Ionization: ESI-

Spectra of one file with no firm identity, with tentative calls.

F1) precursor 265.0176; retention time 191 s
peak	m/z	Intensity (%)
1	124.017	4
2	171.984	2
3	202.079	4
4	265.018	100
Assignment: Likely formula C12H10O5S ([M-H]-, ion C12H9O5S-). This scan alone may not settle the call. Confidence 0.73.
Peak assignments: 124.017 C6H4O3-•; 171.984 C6H4O4S-•; 265.018 precursor

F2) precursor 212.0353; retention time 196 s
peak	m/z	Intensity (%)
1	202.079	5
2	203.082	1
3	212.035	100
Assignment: Tentative composition C12H6NO3-.

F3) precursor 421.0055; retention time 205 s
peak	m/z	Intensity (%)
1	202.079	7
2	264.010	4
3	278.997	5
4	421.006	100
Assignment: Likely formula C18H14O8S2 ([M-H]-, ion C18H13O8S2-). Likely class: Benzene and substituted derivatives. This scan alone may not settle the call. Confidence 0.93.
Peak assignments: 264.010 C12H8O5S-•; 278.997 C12H7O6S- loss of C6H6O2S; 421.006 precursor
Chance of each structure for C18H14O8S2 [M-H]-: 4-[4-(4-sulfophenoxy)phenoxy]benzenesulfonic acid, O=S(=O)(O)c1ccc(Oc2ccc(Oc3ccc(S(=O)(=O)O)cc3)cc2)cc1, p=0.09; O=S(=O)(c1cccc(S(=O)(=O)c2ccc(O)c(O)c2)c1)c1ccc(O)c(O)c1 (in silico), p=0.04; O=S(=O)(O)c1ccc(Oc2ccc(S(=O)(=O)c3ccc(O)c(O)c3)cc2)cc1 (in silico), p=0.03; none of these, p=0.84
